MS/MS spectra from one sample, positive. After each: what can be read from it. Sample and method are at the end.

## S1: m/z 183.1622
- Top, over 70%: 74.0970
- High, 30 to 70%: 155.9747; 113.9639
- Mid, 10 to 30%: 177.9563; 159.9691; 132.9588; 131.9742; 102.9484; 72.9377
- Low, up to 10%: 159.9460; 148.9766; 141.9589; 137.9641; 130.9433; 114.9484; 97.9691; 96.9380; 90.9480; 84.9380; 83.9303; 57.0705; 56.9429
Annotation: Fragments with one fitting formula: 74.0970 C4H12N+. No confident formula. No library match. It comes off at 0.4 min.

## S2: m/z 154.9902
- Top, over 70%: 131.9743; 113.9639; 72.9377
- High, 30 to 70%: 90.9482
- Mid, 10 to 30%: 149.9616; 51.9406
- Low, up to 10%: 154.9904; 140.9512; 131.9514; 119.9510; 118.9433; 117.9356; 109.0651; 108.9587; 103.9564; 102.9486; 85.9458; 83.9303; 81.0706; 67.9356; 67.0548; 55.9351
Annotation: Likely inorganic or metal-containing ion. It comes off at 0.4 min.

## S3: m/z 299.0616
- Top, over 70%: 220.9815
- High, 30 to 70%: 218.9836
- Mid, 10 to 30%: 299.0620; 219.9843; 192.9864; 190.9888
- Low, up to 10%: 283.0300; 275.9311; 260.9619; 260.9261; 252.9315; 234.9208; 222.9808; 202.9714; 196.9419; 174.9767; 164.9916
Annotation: Likely inorganic or metal-containing ion. It comes off at 0.5 min.

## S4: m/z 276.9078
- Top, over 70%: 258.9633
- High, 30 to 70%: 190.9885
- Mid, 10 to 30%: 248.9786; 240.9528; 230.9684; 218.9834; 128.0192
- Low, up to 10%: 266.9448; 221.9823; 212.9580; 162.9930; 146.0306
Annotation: Likely inorganic or metal-containing ion. It comes off at 0.5 min.

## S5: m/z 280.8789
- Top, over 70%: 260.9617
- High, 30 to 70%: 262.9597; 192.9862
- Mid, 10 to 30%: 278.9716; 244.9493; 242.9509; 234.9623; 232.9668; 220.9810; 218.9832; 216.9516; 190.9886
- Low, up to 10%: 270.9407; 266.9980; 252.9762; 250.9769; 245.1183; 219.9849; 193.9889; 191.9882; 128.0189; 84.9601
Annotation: Likely inorganic or metal-containing ion. It comes off at 0.5 min.

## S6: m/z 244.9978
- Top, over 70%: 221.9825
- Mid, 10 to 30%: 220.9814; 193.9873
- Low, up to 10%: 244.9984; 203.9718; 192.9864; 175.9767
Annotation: Likely inorganic or metal-containing ion. It comes off at 0.6 min.

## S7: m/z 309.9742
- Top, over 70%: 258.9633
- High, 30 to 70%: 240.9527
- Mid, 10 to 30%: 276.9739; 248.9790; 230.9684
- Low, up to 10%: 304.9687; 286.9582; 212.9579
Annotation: Likely inorganic or metal-containing ion. It comes off at 0.6 min.

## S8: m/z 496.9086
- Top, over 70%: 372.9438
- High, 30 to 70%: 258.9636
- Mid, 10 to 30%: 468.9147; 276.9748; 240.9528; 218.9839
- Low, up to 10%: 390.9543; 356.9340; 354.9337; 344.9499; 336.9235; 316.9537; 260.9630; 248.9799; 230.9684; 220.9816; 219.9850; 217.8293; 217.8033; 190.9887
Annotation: Likely inorganic or metal-containing ion. It comes off at 0.6 min.

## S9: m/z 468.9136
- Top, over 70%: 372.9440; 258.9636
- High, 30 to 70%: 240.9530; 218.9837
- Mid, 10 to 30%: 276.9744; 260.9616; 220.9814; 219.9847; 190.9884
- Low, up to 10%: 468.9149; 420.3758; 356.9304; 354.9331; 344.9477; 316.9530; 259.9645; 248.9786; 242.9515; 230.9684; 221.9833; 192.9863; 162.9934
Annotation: Likely inorganic or metal-containing ion. It comes off at 0.6 min.

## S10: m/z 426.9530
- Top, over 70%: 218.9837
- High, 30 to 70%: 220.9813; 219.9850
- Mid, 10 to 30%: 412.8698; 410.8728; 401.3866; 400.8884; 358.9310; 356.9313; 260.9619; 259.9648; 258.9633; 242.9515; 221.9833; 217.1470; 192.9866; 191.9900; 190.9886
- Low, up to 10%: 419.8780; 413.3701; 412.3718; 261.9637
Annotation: Likely inorganic or metal-containing ion. It comes off at 0.6 min.

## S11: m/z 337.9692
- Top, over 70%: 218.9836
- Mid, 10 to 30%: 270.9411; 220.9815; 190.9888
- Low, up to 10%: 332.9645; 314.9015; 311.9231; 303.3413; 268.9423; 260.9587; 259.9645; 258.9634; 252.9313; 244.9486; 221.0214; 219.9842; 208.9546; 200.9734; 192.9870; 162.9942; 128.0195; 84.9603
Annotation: Likely inorganic or metal-containing ion. It comes off at 0.6 min.

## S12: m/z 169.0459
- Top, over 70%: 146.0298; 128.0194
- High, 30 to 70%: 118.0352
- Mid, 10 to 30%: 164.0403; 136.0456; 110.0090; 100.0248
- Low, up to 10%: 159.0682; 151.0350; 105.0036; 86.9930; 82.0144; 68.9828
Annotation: Probably not a sample metabolite as such: magnesium adduct ion, MgC5H9N2O3+. It comes off at 0.6 min.

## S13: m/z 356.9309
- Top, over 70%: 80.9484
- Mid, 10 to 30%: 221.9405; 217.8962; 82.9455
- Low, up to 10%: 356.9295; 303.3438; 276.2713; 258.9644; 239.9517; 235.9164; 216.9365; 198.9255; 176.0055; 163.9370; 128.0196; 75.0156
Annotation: Likely inorganic or metal-containing ion. It comes off at 0.6 min.

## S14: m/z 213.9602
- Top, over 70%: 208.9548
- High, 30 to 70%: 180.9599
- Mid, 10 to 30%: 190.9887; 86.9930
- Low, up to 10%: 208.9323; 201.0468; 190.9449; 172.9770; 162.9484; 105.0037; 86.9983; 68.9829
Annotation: Likely inorganic or metal-containing ion. It comes off at 0.6 min.

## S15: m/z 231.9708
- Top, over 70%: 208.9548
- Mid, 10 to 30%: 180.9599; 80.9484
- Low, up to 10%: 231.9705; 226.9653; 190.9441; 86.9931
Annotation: Likely inorganic or metal-containing ion. It comes off at 0.6 min.

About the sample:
Source given for the study: environmental samples
Instrument: Q Exactive
Study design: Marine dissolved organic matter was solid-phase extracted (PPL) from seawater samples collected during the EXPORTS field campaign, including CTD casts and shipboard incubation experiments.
Run details: method: LC-MS/MS positive mode, Q Exactive; material: seawater dissolved organic matter (PPL extract); setting: CTD cast seawater
Dataset: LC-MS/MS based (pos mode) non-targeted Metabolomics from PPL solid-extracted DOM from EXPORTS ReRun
Tags: dom, EXPORTS, Marine Metabolomics
